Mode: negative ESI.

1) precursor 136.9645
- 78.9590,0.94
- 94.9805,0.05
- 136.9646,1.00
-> Ion formula probably C2H2O5P-. Elutes at 469 s. Collision energy 77.
Peak assignments: 136.9646 C2H2O5P- (precursor); 78.9590 O3P- loss of C2H2O2
Candidates for C2H3O5P [M-H]-, with the chance of each: O=C1COP(=O)(O)O1 (in silico) 11%; something else 89%

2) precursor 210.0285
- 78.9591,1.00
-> [M-H]- of C4H10N3O5P, probably Phosphocreatine, CN(CC(=O)O)C(=N)NP(=O)(O)O. Class: Carboxylic acids and derivatives. Elutes at 470 s. Collision energy 77.
Peak assignments: 78.9591 O3P- metaphosphate
Candidates for C4H10N3O5P [M-H]-, with the chance of each: Phosphocreatine, CN(CC(=O)O)C(=N)NP(=O)(O)O 75%; something else 25%

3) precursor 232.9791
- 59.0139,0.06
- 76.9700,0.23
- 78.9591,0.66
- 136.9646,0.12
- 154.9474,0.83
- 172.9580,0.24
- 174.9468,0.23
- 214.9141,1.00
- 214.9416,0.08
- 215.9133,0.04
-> Likely inorganic or metal-containing ion. Elutes at 479 s. Collision energy 77.

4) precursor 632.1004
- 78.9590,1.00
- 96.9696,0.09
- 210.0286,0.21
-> Likely inorganic or metal-containing ion. Elutes at 472 s. Collision energy 77.

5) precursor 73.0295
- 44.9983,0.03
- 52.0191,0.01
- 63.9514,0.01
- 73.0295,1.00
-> The ion is C3H5O2-. Elutes at 474 s. Collision energy 77.
Peak assignments: 73.0295 C3H5O2- (precursor); 44.9983 CHO2- loss of C2H4
Candidates for C3H6O2 [M-H]-, with the chance of each: propionate, CCC(=O)O 28%; something else 72%

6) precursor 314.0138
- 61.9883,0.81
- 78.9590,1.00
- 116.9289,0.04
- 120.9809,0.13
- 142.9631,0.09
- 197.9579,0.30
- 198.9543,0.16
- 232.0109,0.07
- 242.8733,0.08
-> Likely inorganic or metal-containing ion. Elutes at 474 s. Collision energy 77.

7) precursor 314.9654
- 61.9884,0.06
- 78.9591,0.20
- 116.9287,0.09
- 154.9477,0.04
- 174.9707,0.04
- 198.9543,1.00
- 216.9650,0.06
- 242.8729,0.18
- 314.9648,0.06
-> Likely inorganic or metal-containing ion. Elutes at 473 s. Collision energy 77.

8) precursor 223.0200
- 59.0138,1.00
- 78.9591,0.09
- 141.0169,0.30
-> Reads as salt cluster ion (C6H9O6Na2-). Elutes at 480 s. Collision energy 77.

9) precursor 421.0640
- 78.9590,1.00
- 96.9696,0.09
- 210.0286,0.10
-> Likely inorganic or metal-containing ion. Elutes at 471 s. Collision energy 77.

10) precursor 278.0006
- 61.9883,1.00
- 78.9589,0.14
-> Tentative formulas, best first: C7H9N3O5PS- 0.26. Elutes at 476 s. Collision energy 77.

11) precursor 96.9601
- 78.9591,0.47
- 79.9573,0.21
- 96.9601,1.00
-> Likely inorganic or metal-containing ion. A better scan would help confirm this. The spectrum may be mixed. Elutes at 472 s. Collision energy 77.

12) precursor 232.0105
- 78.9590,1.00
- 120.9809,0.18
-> [M+Na-2H]- of C4H10N3O5P, probably Phosphocreatine, CN(CC(=O)O)C(=N)NP(=O)(O)O. Class: Carboxylic acids and derivatives. Another ion of the same compound would help confirm this. Elutes at 470 s. Collision energy 77.
Peak assignments: 78.9590 O3P- metaphosphate

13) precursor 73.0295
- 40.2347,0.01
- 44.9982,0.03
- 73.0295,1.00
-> The ion is C3H5O2-. A better scan would help confirm this. Elutes at 479 s. Collision energy 77.
Peak assignments: 73.0295 C3H5O2- (precursor); 44.9982 CHO2- loss of C2H4
Candidates for C3H6O2 [M-H]-, with the chance of each: propionate, CCC(=O)O 9%; Hydroxyacetone, CC(=O)CO 4%; something else 87%

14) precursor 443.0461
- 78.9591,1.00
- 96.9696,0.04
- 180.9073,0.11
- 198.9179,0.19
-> Likely inorganic or metal-containing ion. Elutes at 471 s. Collision energy 77.

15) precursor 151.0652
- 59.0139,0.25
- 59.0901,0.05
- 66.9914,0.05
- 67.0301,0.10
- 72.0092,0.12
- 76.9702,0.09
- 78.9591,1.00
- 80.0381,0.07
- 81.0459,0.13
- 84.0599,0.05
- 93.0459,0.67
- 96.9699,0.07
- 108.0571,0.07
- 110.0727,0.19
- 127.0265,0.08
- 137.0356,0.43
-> Fragments with one fitting formula: 72.0092 C2H2NO2-. The spectrum may be mixed. Elutes at 477 s. Collision energy 77.

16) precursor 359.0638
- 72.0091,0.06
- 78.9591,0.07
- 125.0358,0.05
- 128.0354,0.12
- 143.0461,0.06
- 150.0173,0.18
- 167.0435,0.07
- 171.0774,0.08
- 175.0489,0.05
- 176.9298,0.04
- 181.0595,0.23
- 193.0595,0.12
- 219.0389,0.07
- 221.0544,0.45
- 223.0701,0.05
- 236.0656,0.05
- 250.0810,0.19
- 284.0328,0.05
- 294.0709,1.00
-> Fragments with one fitting formula: 171.0774 C7H11N2O3-, 143.0461 C5H7N2O3-, 128.0354 C5H6NO3-, 72.0091 C2H2NO2-. Elutes at 476 s. Collision energy 77.

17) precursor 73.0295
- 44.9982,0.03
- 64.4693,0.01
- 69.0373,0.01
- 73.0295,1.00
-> Ion C3H5O2-, likely [M-H]- of C3H6O2; structure open. A better scan would help confirm this. Elutes at 484 s. Collision energy 77.
Peak assignments: 73.0295 C3H5O2- (precursor); 44.9982 CHO2- loss of C2H4
Candidates for C3H6O2 [M-H]-, with the chance of each: propionate, CCC(=O)O 30%; Methyl acetate, COC(C)=O 6%; Hydroxyacetone, CC(=O)CO 3%; something else 61%

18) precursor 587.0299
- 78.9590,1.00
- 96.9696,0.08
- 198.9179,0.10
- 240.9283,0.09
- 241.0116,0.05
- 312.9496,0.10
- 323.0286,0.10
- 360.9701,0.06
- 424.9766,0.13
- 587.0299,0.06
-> Likely Uridine diphosphate glucose, O=c1nc(O)ccn1C1OC(COP(=O)(O)OP(=O)(O)OC2OC(CO)C(O)C(O)C2O)C(O)C1O or a close isomer (C15H24N2O17P2, [M+Na-2H]-). Class: Pyrimidine nucleotides. Another ion of the same compound would help confirm this. Elutes at 473 s. Collision energy 77.
Peak assignments: 587.0299 C15H22N2NaO17P2- (precursor); 240.9283 C2H4NaO8P2-; 96.9696 H2O4P-; 78.9590 O3P-

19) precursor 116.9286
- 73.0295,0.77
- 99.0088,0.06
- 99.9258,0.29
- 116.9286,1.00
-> No annotation. The spectrum may be mixed. Elutes at 485 s. Collision energy 77.

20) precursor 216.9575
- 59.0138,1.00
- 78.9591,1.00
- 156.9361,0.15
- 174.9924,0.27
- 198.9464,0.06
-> Likely inorganic or metal-containing ion. The spectrum may be mixed. Elutes at 473 s. Collision energy 77.

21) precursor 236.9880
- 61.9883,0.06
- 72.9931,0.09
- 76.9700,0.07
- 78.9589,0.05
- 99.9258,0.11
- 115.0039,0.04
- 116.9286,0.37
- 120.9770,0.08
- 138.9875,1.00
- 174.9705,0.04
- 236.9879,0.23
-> Likely inorganic or metal-containing ion. Elutes at 472 s. Collision energy 77.

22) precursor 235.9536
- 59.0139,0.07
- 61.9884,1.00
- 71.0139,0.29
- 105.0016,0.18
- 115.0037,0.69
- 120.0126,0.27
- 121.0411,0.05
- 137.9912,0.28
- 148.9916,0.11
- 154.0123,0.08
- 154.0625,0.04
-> Unassigned. The spectrum may be mixed. Elutes at 474 s. Collision energy 77.

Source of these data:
Organism: Mus musculus
Mass spectrometer: Thermo orbitrap exploris 240
Preparation in this study: Cells extracted with cold methanol containing D8-Phe, chloroform/water partition, 10-kDa filtration of aqueous phase; HILIC (BEH Amide) Vanquish coupled to Orbitrap Exploris 240, negative mode.
This injection: genotype: MBC knockout; time: 6 h; treatment: 13C-labelled BCAA (Leu, Ile, Val) tracer; material: differentiated brown adipocytes; Cell
Study: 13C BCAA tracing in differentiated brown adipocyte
